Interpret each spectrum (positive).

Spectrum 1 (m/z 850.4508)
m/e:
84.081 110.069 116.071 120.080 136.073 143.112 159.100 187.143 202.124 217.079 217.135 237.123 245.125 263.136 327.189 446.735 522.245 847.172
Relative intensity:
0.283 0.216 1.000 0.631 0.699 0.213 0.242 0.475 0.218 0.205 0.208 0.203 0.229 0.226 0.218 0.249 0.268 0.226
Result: Ion formula probably C47H60N7O8+. Estimated probability 0.56. Retention 6.6 min.
Peak formulas, by exact mass: 84.081 = C5H10N+ | 116.071 = C5H10NO2+ | 120.080 = C8H10N+ | 187.143 = C9H19N2O2+ | 202.124 = C13H16NO+ | 217.135 = C13H17N2O+ | 237.123 = C12H17N2O3+ | 245.125 = C9H17N4O4+

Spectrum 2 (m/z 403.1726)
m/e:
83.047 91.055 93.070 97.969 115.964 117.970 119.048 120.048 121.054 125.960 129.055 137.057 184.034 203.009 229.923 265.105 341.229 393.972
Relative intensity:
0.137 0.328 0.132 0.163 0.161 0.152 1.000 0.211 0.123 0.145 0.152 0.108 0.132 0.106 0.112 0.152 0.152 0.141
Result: Ion formula probably C22H27O7+. This scan alone may not settle the call. Some main peaks are unassigned, so the spectrum may be mixed. Retention 6.9 min.

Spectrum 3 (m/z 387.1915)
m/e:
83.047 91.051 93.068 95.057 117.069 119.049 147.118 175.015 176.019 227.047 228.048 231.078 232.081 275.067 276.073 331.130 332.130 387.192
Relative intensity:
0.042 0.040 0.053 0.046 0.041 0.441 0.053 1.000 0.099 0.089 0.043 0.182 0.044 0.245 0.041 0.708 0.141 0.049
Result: Ion formula probably C19H32O6P+. Estimated probability 0.66. Retention 7.7 min.
Peak formulas, by exact mass: 117.069 = C9H9+ | 119.049 = C8H7O+ | 175.015 = C6H8O4P+ | 227.047 = C10H12O4P+ (C9H20O2 lost) | 231.078 = C10H16O4P+ (C9H16O2 lost) | 275.067 = C11H16O6P+ (C8H16 lost) | 331.130 = C15H24O6P+ (C4H8 lost) | 387.192 = C19H32O6P+ precursor
Candidates for C19H31O6P [M+H]+, with the chance of each: CC(C)(C)c1ccc(OP2(=O)OCC(CO)(CO)CO2)c(C(C)(C)C)c1 (in silico), p=18% | other, p=82%

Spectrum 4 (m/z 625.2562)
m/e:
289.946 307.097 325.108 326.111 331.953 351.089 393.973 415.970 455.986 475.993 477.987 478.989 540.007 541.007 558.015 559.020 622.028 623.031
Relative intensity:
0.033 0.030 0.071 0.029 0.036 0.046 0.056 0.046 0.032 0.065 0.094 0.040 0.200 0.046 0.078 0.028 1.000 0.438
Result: Ion formula probably C36H37N2O8+. Some main peaks are unassigned, so the spectrum may be mixed. Retention 6.7 min.

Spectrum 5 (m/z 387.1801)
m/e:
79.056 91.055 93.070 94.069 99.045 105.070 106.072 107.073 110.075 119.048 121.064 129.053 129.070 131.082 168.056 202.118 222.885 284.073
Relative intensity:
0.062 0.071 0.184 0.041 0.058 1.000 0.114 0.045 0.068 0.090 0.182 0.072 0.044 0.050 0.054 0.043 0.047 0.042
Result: Likely formula C22H26O6 ([M+H]+, ion C22H27O6+). Estimated probability 0.86. Retention 7.2 min.
Peak formulas, by exact mass: 91.055 = C7H7+ | 93.070 = C7H9+ | 99.045 = C5H7O2+ | 105.070 = C8H9+ | 119.048 = C8H7O+ | 121.064 = C8H9O+ | 129.070 = C10H9+
Candidates for C22H26O6 [M+H]+, with the chance of each: Cc1ccc(C2OC3COC(c4ccc(C)cc4)OC3C(C(O)CO)O2)cc1, p=51% | Cc1ccc(C2OCC(C3OC(c4ccc(C)cc4)OC3C(O)CO)O2)cc1, p=5% | Cc1ccc(C2OCC(C(O)C(O)C3COC(c4ccc(C)cc4)O3)O2)cc1, p=4% | other, p=40%

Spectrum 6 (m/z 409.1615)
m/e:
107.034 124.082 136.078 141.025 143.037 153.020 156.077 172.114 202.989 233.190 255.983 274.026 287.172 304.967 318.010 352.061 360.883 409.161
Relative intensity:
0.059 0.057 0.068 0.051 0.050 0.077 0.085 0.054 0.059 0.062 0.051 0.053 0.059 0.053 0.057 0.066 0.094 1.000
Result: Ion formula probably C22H26NaO6+. This ion alone may not settle the call. Retention 7.3 min.

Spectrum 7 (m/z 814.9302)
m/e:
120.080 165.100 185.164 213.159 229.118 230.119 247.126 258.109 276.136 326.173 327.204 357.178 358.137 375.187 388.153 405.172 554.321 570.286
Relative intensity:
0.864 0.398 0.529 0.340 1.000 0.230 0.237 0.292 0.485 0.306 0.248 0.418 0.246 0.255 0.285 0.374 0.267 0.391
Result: By mass alone: 120.080 C8H10N+. Often a marker: 120.080 (phenylalanine immonium); isomers are possible. No confident formula. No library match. Retention 6.5 min.

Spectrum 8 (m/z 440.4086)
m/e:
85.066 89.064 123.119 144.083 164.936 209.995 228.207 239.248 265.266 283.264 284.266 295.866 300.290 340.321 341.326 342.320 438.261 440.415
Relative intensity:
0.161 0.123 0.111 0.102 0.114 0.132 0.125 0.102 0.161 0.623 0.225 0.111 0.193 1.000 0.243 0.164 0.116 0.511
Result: Tentative formulas, best first: C27H54NO3+ (score 0.56, explains 41%). Top candidate: [M+H]+ of C27H53NO3. Assuming C27H54NO3+: fragments: 340.321 C21H42NO2+, 300.290 C18H38NO2+, 283.264 C18H35O2+, 85.066 C5H9O+. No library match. Retention 9.2 min.

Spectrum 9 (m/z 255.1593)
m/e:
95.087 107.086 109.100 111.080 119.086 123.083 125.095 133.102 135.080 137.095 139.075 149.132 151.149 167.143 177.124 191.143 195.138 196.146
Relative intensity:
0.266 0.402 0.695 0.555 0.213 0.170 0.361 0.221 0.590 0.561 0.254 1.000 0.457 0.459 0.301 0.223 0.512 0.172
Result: Likely formula C14H22O4 ([M+H]+, ion C14H23O4+). Estimated probability 0.87. Retention 6.9 min.
Peak formulas, by exact mass: 95.087 = C7H11+ (C7H12O4 lost) | 107.086 = C8H11+ (C6H12O4 lost) | 109.100 = C8H13+ (C6H10O4 lost) | 111.080 = C7H11O+ (C7H12O3 lost) | 119.086 = C9H11+ (C5H12O4 lost) | 125.095 = C8H13O+ (C6H10O3 lost) | 133.102 = C10H13+ (C4H10O4 lost) | 135.080 = C9H11O+ (C5H12O3 lost) | 137.095 = C9H13O+ (C5H10O3 lost) | 139.075 = C8H11O2+ (C6H12O2 lost) | 149.132 = C11H17+ (C3H6O4 lost) | 151.149 = C11H19+ (C3H4O4 lost) | 167.143 = C11H19O+ (C3H4O3 lost) | 191.143 = C13H19O+ (CH2O2 + H2O lost) | 195.138 = C12H19O2+ (C2H4O2 lost)

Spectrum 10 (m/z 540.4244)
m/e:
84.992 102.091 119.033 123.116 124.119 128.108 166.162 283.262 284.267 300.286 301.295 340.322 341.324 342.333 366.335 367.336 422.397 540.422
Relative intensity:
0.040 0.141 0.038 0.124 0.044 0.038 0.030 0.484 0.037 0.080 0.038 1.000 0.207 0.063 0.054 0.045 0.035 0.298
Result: Likely formula C31H57NO6 ([M+H]+, ion C31H58NO6+). Class: Fatty Acyls. Estimated probability 0.78. Retention 9.4 min.
Peak formulas, by exact mass: 102.091 = C5H12NO+ | 123.116 = C9H15+ | 283.262 = C18H35O2+ | 340.322 = C21H42NO2+ | 366.335 = C23H44NO2+ (C8H14O4 lost) | 540.422 = C31H58NO6+ precursor
Candidates for C31H57NO6 [M+H]+, with the chance of each: CCCCCCCCCCCCCCCC(=O)OCCN1C(C)(C)CC(OC(=O)CCC(=O)O)CC1(C)C (in silico), p=23% | other, p=77%

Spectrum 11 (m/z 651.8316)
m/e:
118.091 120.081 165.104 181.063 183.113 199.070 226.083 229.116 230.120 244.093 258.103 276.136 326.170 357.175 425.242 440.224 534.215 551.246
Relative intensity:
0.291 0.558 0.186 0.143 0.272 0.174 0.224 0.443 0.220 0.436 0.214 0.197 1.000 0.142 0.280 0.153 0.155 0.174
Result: By mass alone: 120.081 C8H10N+. Often a marker: 120.081 (phenylalanine immonium); isomers are possible. No confident formula. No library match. Retention 6.4 min.

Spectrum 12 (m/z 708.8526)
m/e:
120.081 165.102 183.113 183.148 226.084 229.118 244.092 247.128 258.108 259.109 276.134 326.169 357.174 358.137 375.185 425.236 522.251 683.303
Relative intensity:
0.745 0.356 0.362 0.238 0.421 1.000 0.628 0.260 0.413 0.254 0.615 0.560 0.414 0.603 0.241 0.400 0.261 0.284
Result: By mass alone: 120.081 C8H10N+. Often a marker: 120.081 (phenylalanine immonium); isomers are possible. No confident formula. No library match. Retention 6.3 min.

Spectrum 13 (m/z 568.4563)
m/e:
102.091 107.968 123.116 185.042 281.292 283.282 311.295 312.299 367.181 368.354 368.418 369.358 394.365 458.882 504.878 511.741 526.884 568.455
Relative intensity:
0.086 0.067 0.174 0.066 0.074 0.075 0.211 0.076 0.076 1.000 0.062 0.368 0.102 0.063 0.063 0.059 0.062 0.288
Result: Likely formula C33H61NO6 ([M+H]+, ion C33H62NO6+). Estimated probability 0.78. Retention 10.1 min.
Peak formulas, by exact mass: 102.091 = C5H12NO+ | 123.116 = C9H15+ | 311.295 = C20H39O2+ | 368.354 = C23H46NO2+ | 394.365 = C25H48NO2+ (C8H14O4 lost) | 568.455 = C33H62NO6+ precursor
Candidates for C33H61NO6 [M+H]+, with the chance of each: CCCCCCCCCCCCCCCCCC(=O)OCCN1C(C)(C)CC(OC(=O)CCC(=O)O)CC1(C)C (in silico), p=21% | other, p=79%

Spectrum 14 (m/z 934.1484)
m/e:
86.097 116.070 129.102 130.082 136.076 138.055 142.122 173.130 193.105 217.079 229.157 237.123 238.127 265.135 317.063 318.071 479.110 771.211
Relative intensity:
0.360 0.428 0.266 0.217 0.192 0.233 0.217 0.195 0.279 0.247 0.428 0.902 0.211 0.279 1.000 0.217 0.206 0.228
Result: Tentatively 3-Hydroxy-3-methylglutaryl-CoA, CC(O)(CC(=O)O)CC(=O)SCCNC(=O)CCNC(=O)C(O)C(C)(C)COP(=O)(O)OP(=O)(O)OCC1OC(n2cnc3c(N)ncnc32)C(O)C1OP(=O)(O)O (C27H44N7O20P3S, [M+Na]+). Estimated probability 0.56. Retention 6.8 min.
Peak formulas, by exact mass: 86.097 = C5H12N+ | 116.070 = C5H10NO2+ | 129.102 = C6H13N2O+ | 136.076 = C8H10NO+ | 138.055 = C7H8NO2+ | 142.122 = C8H16NO+
Candidates for C27H44N7O20P3S [M+Na]+, with the chance of each: 3-Hydroxy-3-methylglutaryl-CoA, CC(O)(CC(=O)O)CC(=O)SCCNC(=O)CCNC(=O)C(O)C(C)(C)COP(=O)(O)OP(=O)(O)OCC1OC(n2cnc3c(N)ncnc32)C(O)C1OP(=O)(O)O, p=56% | other, p=44%

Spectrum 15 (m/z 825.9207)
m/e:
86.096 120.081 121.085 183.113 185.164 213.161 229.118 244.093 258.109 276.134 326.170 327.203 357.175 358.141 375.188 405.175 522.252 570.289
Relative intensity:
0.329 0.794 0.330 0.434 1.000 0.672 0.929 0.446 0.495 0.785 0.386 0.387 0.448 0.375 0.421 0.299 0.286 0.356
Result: By mass alone: 120.081 C8H10N+, 86.096 C5H12N+. Often a marker: 120.081 (phenylalanine immonium), 86.096 (leucine or isoleucine immonium); isomers are possible. No confident formula. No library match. Retention 6.5 min.

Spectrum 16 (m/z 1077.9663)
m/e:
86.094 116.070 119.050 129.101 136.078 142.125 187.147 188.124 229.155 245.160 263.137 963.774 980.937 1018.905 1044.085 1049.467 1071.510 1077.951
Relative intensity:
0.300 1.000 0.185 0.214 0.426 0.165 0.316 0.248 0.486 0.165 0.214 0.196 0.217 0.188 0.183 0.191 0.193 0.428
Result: By mass alone: 116.070 C5H10NO2+. No confident formula. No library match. Retention 6.6 min.

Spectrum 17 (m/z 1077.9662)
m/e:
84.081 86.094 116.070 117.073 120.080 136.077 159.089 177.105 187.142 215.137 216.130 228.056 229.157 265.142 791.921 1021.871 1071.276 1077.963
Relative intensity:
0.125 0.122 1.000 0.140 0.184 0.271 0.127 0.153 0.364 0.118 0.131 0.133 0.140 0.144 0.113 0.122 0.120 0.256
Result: By mass alone: 136.077 C8H10NO+, 116.070 C5H10NO2+, 84.081 C5H10N+. Often a marker: 136.077 (tyrosine immonium); isomers are possible. No confident formula. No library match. Retention 7.2 min.

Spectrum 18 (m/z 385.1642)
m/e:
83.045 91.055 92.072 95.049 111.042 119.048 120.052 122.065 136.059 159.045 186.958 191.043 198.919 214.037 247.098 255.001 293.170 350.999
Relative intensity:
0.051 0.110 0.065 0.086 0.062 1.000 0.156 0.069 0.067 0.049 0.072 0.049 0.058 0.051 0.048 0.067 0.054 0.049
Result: Likely formula C22H24O6 ([M+H]+, ion C22H25O6+). This scan alone may not settle the call. Estimated probability 0.76. Retention 8.2 min.
Peak formulas, by exact mass: 91.055 = C7H7+ | 95.049 = C6H7O+ | 119.048 = C8H7O+ | 159.045 = C10H7O2+ | 247.098 = C14H15O4+ (C8H10O2 lost)

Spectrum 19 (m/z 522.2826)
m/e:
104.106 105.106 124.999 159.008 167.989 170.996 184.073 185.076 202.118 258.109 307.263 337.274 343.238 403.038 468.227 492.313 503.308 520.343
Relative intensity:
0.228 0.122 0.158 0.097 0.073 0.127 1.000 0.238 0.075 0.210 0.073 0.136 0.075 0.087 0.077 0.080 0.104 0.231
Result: Ion formula probably C24H45NO9P+. Class: Glycerophospholipids. Estimated probability 0.75. Retention 8.3 min.
Peak formulas, by exact mass: 104.106 = C5H14NO+ | 124.999 = C2H6O4P+ | 184.073 = C5H15NO4P+ | 258.109 = C8H21NO6P+ | 307.263 = C20H35O2+ | 337.274 = C21H37O3+ (C3H8NO6P lost) | 343.238 = C19H36O3P+ (C5H9NO6 lost)

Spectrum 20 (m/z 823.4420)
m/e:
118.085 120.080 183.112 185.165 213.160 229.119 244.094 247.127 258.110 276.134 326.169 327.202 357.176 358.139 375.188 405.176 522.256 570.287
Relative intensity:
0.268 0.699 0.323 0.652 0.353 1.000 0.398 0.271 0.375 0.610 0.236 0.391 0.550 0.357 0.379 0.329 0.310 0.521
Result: By mass alone: 118.085 C5H12NO2+. No confident formula. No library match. Retention 6.5 min.

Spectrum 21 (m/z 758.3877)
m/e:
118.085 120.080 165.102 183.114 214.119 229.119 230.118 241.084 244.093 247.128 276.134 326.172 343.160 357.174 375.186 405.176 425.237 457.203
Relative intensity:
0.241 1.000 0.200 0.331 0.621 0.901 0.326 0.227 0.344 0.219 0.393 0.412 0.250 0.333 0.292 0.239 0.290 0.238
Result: By mass alone: 118.085 C5H12NO2+. No confident formula. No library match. Retention 6.4 min.

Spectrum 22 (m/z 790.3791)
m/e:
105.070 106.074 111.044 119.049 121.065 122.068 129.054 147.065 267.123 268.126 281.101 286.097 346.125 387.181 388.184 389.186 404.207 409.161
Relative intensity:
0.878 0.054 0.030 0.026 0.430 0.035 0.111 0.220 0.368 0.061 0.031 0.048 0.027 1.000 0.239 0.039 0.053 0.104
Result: Ion formula probably C44H56NO12+. This ion alone may not settle the call. Estimated probability 0.72. Retention 7.3 min.
Peak formulas, by exact mass: 105.070 = C8H9+ | 121.065 = C8H9O+ | 129.054 = C6H9O3+ | 147.065 = C6H11O4+ | 267.123 = C14H19O5+ | 387.181 = C22H27O6+ | 404.207 = C22H30NO6+

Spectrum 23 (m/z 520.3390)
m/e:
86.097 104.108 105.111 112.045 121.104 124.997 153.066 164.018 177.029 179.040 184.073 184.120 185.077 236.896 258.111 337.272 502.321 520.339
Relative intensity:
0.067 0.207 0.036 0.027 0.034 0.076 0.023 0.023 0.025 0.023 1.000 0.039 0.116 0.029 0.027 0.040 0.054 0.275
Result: Likely formula C26H50NO7P ([M+H]+, ion C26H51NO7P+). This scan alone may not settle the call. Estimated probability 0.74. Retention 8.3 min.
Peak formulas, by exact mass: 86.097 = C5H12N+ | 184.073 = C5H15NO4P+ | 337.272 = C21H37O3+ (C5H14NO4P lost) | 520.339 = C26H51NO7P+ precursor

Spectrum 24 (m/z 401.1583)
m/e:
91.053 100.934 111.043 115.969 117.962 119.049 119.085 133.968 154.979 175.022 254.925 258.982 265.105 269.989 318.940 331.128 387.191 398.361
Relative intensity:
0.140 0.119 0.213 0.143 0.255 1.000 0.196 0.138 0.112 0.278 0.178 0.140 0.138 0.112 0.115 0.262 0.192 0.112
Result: Ion formula probably C22H25O7+. This scan alone may not settle the call. Some main peaks are unassigned, so the spectrum may be mixed. Retention 7.7 min.

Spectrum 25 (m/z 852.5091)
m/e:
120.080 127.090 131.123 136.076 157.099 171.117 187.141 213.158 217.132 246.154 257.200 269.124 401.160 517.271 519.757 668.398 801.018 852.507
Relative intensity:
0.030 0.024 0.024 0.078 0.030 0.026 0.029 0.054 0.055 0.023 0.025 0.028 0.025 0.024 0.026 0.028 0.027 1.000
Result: By mass alone: 171.117 C13H15+, 120.080 C8H10N+. Often a marker: 120.080 (phenylalanine immonium); isomers are possible. No confident formula. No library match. Retention 6.3 min.

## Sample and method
Organism: Solanum tuberosum
Acquired on: maXis Impact
Strain: Purple Majesty
Flesh color: Purple
Treatment: Microwaved
Material: potato tuber
Method: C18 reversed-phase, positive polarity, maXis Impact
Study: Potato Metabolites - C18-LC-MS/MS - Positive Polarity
